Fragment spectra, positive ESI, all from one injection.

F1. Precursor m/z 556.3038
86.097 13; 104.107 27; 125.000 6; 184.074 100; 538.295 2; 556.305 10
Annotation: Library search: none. Formula: undetermined. By mass alone: 104.107 C5H14NO+, 86.097 C5H12N+. Possible markers: 104.107 (choline). RT 516 s.

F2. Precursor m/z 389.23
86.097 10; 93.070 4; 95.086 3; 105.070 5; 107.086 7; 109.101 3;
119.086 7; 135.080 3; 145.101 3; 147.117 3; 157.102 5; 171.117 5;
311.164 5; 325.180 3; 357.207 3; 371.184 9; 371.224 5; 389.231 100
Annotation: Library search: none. Formula: undetermined. By mass alone: 171.117 C13H15+, 119.086 C9H11+, 107.086 C8H11+, 105.070 C8H9+, 86.097 C5H12N+. Possible markers: 86.097 (leucine or isoleucine immonium). RT 522 s.

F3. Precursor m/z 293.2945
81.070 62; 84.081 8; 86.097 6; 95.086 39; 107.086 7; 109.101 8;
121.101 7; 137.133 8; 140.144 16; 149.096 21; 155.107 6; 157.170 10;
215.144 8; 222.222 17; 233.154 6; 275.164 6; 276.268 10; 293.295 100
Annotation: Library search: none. Formula: undetermined. By mass alone: 157.170 C9H21N2+, 140.144 C9H18N+, 137.133 C10H17+, 95.086 C7H11+, 81.070 C6H9+. RT 498 s.

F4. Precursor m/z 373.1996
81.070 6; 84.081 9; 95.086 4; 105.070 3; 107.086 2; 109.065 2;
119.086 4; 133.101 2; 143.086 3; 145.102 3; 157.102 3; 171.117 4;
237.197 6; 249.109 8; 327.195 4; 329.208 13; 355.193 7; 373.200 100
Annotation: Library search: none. Formula: undetermined. By mass alone: 171.117 C13H15+, 119.086 C9H11+, 95.086 C7H11+, 84.081 C5H10N+, 81.070 C6H9+. Possible markers: 84.081 (lysine or pipecolate immonium). RT 519 s.

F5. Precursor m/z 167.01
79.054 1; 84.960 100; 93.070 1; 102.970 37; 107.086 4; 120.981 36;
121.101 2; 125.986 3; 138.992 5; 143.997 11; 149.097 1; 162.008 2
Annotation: Reads as calcium adduct ion (CaC3H8N2O2Na+). RT 536 s.

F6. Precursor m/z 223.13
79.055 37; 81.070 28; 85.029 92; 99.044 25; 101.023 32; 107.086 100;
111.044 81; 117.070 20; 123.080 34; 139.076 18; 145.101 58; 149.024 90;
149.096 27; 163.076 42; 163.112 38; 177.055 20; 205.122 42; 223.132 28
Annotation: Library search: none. Formula: undetermined. By mass alone: 149.096 C10H13O+, 101.023 C4H5O3+, 99.044 C5H7O2+, 85.029 C4H5O2+, 81.070 C6H9+. RT 538 s.

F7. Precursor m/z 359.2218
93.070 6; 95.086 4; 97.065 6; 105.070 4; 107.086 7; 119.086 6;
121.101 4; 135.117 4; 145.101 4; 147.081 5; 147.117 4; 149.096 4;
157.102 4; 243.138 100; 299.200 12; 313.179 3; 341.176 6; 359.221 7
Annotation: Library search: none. Formula: undetermined. By mass alone: 119.086 C9H11+, 107.086 C8H11+, 97.065 C6H9O+, 93.070 C7H9+. RT 486 s.

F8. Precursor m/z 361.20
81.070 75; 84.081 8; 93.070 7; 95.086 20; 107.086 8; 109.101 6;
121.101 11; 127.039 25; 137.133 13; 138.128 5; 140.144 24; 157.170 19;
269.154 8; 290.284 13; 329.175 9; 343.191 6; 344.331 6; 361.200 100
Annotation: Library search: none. Formula: undetermined. By mass alone: 157.170 C9H21N2+, 140.144 C9H18N+, 127.039 C6H7O3+, 95.086 C7H11+, 81.070 C6H9+. RT 524 s.

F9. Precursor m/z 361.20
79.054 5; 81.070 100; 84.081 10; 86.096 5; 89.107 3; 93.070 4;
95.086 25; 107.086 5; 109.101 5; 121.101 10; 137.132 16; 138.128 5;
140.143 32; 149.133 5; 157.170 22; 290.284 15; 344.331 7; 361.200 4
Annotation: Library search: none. Formula: undetermined. By mass alone: 157.170 C9H21N2+, 140.143 C9H18N+, 137.132 C10H17+, 95.086 C7H11+, 81.070 C6H9+. RT 503 s.

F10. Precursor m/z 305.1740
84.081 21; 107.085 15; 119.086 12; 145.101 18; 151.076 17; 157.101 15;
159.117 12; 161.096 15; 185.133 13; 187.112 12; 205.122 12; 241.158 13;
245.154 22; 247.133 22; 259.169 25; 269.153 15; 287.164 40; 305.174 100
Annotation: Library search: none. Formula: undetermined. By mass alone: 159.117 C12H15+, 151.076 C9H11O2+, 119.086 C9H11+, 107.085 C8H11+, 84.081 C5H10N+. Possible markers: 84.081 (lysine or pipecolate immonium). RT 482 s.

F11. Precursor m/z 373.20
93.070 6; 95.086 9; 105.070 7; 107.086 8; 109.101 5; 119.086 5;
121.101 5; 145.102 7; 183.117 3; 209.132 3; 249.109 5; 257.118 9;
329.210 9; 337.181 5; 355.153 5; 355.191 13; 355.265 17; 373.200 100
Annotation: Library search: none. Formula: undetermined. By mass alone: 119.086 C9H11+, 107.086 C8H11+, 105.070 C8H9+, 95.086 C7H11+, 93.070 C7H9+. RT 511 s.

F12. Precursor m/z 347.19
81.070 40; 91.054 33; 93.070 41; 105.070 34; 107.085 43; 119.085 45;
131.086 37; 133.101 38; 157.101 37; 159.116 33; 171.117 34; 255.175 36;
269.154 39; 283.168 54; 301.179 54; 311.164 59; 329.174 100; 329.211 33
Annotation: Reads as calcium adduct ion (CaC16H34NO2Cl+). RT 492 s.

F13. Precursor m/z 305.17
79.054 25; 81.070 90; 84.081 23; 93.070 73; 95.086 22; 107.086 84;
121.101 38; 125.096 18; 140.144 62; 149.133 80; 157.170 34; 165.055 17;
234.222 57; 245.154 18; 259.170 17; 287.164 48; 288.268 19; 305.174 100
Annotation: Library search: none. Formula: undetermined. By mass alone: 149.133 C11H17+, 140.144 C9H18N+, 107.086 C8H11+, 93.070 C7H9+, 81.070 C6H9+. RT 510 s.

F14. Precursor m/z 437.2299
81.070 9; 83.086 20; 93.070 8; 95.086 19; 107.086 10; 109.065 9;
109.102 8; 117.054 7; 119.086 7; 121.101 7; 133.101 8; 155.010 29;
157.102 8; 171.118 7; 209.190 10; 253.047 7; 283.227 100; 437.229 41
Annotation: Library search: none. Formula: undetermined. By mass alone: 109.065 C7H9O+, 107.086 C8H11+, 95.086 C7H11+, 83.086 C6H11+, 81.070 C6H9+. RT 530 s.

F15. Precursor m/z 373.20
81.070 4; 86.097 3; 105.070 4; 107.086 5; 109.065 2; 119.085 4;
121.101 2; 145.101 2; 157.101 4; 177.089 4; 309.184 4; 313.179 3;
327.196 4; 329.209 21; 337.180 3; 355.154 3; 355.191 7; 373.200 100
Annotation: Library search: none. Formula: undetermined. By mass alone: 119.085 C9H11+, 107.086 C8H11+, 105.070 C8H9+, 86.097 C5H12N+, 81.070 C6H9+. Possible markers: 86.097 (leucine or isoleucine immonium). RT 505 s.

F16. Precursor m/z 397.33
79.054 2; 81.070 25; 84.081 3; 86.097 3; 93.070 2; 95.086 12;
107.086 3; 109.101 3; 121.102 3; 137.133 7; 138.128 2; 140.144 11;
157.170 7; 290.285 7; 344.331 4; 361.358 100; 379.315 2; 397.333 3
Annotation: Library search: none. Formula: undetermined. By mass alone: 157.170 C9H21N2+, 140.144 C9H18N+, 137.133 C10H17+, 95.086 C7H11+, 81.070 C6H9+. RT 511 s.

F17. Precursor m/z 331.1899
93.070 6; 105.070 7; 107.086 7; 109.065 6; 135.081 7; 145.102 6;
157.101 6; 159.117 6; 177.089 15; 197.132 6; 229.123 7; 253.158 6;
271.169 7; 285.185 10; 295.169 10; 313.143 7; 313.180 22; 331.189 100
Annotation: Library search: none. Formula: undetermined. By mass alone: 135.081 C9H11O+, 109.065 C7H9O+, 107.086 C8H11+, 105.070 C8H9+, 93.070 C7H9+. RT 489 s.

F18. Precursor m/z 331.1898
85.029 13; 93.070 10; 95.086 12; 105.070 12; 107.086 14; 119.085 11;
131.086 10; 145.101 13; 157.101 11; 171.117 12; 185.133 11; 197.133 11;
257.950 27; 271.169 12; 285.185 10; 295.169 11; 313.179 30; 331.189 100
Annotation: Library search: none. Formula: undetermined. By mass alone: 171.117 C13H15+, 107.086 C8H11+, 105.070 C8H9+, 95.086 C7H11+, 85.029 C4H5O2+. RT 522 s.

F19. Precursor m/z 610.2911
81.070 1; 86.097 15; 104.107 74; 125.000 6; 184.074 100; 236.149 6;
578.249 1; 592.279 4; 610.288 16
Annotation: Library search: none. Formula: undetermined. By mass alone: 104.107 C5H14NO+, 86.097 C5H12N+. Possible markers: 104.107 (choline). RT 485 s.

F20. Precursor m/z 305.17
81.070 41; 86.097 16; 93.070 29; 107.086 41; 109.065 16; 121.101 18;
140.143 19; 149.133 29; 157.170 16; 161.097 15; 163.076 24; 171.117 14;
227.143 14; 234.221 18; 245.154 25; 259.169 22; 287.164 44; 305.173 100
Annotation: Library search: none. Formula: undetermined. By mass alone: 149.133 C11H17+, 140.143 C9H18N+, 107.086 C8H11+, 93.070 C7H9+, 81.070 C6H9+. RT 520 s.

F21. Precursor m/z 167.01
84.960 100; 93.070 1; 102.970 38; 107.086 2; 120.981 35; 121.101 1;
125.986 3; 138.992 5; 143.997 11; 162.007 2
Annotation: Reads as calcium adduct ion (CaC3H8N2O2Na+). RT 512 s.

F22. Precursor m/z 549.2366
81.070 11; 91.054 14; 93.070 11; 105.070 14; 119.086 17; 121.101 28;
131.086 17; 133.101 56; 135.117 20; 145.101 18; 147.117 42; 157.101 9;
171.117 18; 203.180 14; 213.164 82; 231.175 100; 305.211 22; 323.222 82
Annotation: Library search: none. Formula: undetermined. By mass alone: 171.117 C13H15+, 147.117 C11H15+, 135.117 C10H15+, 131.086 C10H11+, 121.101 C9H13+. RT 508 s.

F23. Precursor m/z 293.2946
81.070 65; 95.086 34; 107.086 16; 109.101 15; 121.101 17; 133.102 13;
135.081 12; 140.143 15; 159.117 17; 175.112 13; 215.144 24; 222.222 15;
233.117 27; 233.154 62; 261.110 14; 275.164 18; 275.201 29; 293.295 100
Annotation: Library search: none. Formula: undetermined. By mass alone: 121.101 C9H13+, 109.101 C8H13+, 107.086 C8H11+, 95.086 C7H11+, 81.070 C6H9+. RT 522 s.

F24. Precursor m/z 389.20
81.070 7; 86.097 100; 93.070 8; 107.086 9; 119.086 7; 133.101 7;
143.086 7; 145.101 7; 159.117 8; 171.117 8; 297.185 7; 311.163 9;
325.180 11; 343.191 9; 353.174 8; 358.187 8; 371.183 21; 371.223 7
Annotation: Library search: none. Formula: undetermined. By mass alone: 171.117 C13H15+, 159.117 C12H15+, 107.086 C8H11+, 93.070 C7H9+, 86.097 C5H12N+. Possible markers: 86.097 (leucine or isoleucine immonium). RT 490 s.

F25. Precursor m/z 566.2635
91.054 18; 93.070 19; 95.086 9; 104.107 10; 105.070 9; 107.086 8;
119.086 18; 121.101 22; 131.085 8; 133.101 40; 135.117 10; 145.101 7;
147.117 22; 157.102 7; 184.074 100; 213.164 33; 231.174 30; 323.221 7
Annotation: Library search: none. Formula: undetermined. By mass alone: 147.117 C11H15+, 121.101 C9H13+, 119.086 C9H11+, 93.070 C7H9+, 91.054 C7H7+. Possible markers: 91.054 (benzyl or tropylium). RT 521 s.

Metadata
Source given for the study: environmental samples
Mass spectrometer: Q Exactive
Method: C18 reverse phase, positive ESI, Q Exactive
Material: seawater dissolved organic matter
Latitude and longitude as deposited: 34.85 N, 121.45 W
Extract: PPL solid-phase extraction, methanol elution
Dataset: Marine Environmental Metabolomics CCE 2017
